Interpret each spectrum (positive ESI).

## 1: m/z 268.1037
{79.0219, 13};{81.0340, 30};{81.0453, 13};{97.0287, 24};{122.0716, 15};{123.0751, 17};{134.0598, 33};{136.0619, 992} C5H6N5+;{152.0568, 41} C5H6N5O+;{152.0706, 15};{176.0933, 36};{185.9652, 10};{189.9584, 16};{207.9591, 10};{210.0797, 14};{250.0931, 520} C10H12N5O3+;{266.0364, 11};{268.1035, 1000} C10H14N5O4+ precursor
What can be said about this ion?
Tentatively Adenosine, Nc1ncnc2c1ncn2C1OC(CO)C(O)C1O or a related isomer (C10H13N5O4, [M+H]+). Estimated probability 0.58. Retention time: 1.7 min.
Candidates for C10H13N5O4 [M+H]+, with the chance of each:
- 5-[(6-aminopurin-9-yl)methyl]oxolane-2,3,4-triol, Nc1ncnc2c1ncn2CC1OC(O)C(O)C1O (20%)
- Adenosine, Nc1ncnc2c1ncn2C1OC(CO)C(O)C1O (15%)
- Nc1ncnc2c1ncn2C(CO)OC(C=O)CO (6%)
- 5-(6-aminopurin-9-yl)-2,3,4-trihydroxypentanal, Nc1ncnc2c1ncn2CC(O)C(O)C(O)C=O (6%)
- something else (53%)

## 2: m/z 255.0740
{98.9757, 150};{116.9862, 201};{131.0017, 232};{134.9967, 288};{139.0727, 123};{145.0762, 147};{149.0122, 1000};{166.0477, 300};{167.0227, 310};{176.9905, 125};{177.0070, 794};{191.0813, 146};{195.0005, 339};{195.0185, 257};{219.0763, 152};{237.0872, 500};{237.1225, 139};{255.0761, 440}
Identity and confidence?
By mass alone: 145.0762 C9H9N2+. Retention time: 1.9 min.

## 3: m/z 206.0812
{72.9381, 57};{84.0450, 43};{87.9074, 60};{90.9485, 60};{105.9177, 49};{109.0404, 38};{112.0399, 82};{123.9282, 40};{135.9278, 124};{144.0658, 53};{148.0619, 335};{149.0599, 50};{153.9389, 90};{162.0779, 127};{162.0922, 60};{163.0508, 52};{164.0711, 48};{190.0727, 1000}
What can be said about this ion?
Best ion formula, uncertain: C11H12NO3+. Another ion of the same compound would help confirm this. Much of the strong signal is not assigned to this ion. Retention time: 1.9 min.

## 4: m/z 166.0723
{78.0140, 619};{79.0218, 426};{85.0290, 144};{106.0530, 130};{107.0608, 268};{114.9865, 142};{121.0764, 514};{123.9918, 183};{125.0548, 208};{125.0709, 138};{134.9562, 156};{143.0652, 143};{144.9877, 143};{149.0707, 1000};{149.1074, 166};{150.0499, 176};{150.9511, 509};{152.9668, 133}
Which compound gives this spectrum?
Best ion formula, uncertain: C6H8N5O+. This scan alone may not settle the call. Much of the strong signal is not assigned to this ion. Retention time: 1.8 min.

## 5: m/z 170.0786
{70.0658, 96} C4H8N+;{72.0814, 78} C4H10N+;{73.0848, 51};{79.0218, 177};{84.0450, 970} C4H6NO+;{84.0813, 120} C5H10N+;{85.0289, 49} C4H5O2+;{88.0763, 45} C4H10NO+;{102.0554, 1000} C4H8NO2+;{108.0424, 244} C4H7NNaO+;{112.0760, 169} C6H10NO+;{126.0552, 110};{126.0916, 109};{127.1312, 53};{130.0864, 128} C6H12NO2+;{144.0654, 66};{154.0499, 128};{154.0863, 77}
Annotation?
C6H13NNaO3+; most likely C6H13NO3 as [M+Na]+. No structure assigned. Another ion of the same compound would help confirm this. Estimated probability 0.82. Retention time: 1.8 min.

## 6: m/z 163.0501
{79.0218, 49};{81.0453, 89} C4H5N2+;{84.9603, 35};{91.0547, 111} C7H7+;{95.0496, 484} C6H7O+;{103.0546, 40};{107.0607, 32};{109.0659, 29};{119.0494, 431};{122.0715, 43};{123.0442, 1000} C7H7O2+;{123.0918, 129};{124.0395, 154} C6H6NO2+;{137.0605, 49};{137.0711, 26};{147.0442, 168};{147.0916, 136};{148.0758, 29}
Identity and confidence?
Best ion formula, uncertain: C8H7N2O2+. Estimated probability 0.89. Retention time: 1.8 min.

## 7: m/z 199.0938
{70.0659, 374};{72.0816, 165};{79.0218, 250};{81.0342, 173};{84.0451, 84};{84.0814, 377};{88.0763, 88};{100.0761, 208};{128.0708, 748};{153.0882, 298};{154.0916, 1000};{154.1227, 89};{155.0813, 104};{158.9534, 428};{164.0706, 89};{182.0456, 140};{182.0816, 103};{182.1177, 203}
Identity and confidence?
Best ion formula, uncertain: C6H11N6O2+. This scan alone may not settle the call. Retention time: 1.8 min.

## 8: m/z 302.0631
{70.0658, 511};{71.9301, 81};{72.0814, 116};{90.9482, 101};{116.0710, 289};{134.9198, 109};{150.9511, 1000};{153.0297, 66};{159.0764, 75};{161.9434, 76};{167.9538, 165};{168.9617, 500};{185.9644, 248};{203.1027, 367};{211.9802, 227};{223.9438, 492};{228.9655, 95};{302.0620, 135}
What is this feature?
Likely inorganic or metal-containing ion. Estimated probability 0.80. Retention time: 1.9 min.

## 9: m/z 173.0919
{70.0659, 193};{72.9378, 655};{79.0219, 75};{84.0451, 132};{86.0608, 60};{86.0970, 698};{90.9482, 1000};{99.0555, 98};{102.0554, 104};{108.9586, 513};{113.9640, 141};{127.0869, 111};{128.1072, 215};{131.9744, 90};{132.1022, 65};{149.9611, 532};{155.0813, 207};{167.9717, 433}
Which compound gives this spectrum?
The ion is C7H13N2O3+. This scan alone may not settle the call. Much of the strong signal is not assigned to this ion. Retention time: 1.8 min.

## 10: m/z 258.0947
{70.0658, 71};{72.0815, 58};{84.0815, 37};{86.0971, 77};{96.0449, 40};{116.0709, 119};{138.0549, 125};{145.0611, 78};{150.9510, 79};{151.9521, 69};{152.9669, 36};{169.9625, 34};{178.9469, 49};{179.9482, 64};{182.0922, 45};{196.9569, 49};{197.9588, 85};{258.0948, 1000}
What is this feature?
Best ion formula, uncertain: C9H17NNaO6+. This scan alone may not settle the call. Retention time: 1.8 min.

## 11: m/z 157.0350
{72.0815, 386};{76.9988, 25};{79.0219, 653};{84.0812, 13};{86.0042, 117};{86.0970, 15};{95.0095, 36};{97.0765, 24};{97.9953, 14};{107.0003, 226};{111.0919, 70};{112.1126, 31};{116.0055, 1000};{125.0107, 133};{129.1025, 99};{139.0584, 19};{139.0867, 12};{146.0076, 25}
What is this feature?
Best ion formula, uncertain: C4H13O2S2+. The call may need more than this one scan. Much of the strong signal is not assigned to this ion. Retention time: 1.7 min.

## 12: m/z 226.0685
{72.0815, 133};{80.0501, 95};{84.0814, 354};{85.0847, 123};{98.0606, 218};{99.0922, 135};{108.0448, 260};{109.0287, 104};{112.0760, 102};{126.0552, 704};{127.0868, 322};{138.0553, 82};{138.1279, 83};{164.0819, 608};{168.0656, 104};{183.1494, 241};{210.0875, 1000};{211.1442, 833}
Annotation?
The ion is C8H13NNaO5+. Another ion of the same compound would help confirm this. Retention time: 1.9 min.

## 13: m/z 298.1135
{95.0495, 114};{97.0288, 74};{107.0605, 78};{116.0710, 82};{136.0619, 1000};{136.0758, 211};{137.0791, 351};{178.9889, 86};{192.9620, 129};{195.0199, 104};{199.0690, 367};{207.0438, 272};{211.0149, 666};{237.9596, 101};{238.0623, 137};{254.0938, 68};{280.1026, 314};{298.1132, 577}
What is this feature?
Precursor loses H2O to 280.1026, C6H10O5 to 136.0619. By mass alone: 136.0619 C5H6N5+, 116.0710 C5H10NO2+, 107.0605 C6H7N2+, 97.0288 C5H5O2+, 95.0495 C6H7O+. Retention time: 1.8 min.

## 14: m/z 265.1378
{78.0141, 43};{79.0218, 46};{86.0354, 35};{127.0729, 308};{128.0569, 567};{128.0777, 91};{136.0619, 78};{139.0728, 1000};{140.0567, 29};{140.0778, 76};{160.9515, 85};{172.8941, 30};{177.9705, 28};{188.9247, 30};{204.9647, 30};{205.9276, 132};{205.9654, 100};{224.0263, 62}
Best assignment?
[M+H]+ of C7H12N12; best candidate, uncertain: Nc1nc(N)nc(NCNc2nc(N)nc(N)n2)n1. Estimated probability 0.60. Retention time: 1.7 min.
Candidates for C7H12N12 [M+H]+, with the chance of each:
- Nc1nc(N)nc(NCNc2nc(N)nc(N)n2)n1 (60%)
- something else (40%)

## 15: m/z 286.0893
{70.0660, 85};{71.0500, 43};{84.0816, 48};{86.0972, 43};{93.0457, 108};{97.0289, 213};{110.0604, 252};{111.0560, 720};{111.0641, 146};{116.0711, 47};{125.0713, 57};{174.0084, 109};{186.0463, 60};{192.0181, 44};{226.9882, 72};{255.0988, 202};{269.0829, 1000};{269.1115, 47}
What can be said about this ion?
By mass alone: 110.0604 C6H8NO+, 97.0289 C5H5O2+. Retention time: 1.8 min.

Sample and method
Source given for the study: Streptomyces
Mass spectrometer: Q Exactive
Run details: genotype: wild type; extract: methanol; medium: MYM
Dataset: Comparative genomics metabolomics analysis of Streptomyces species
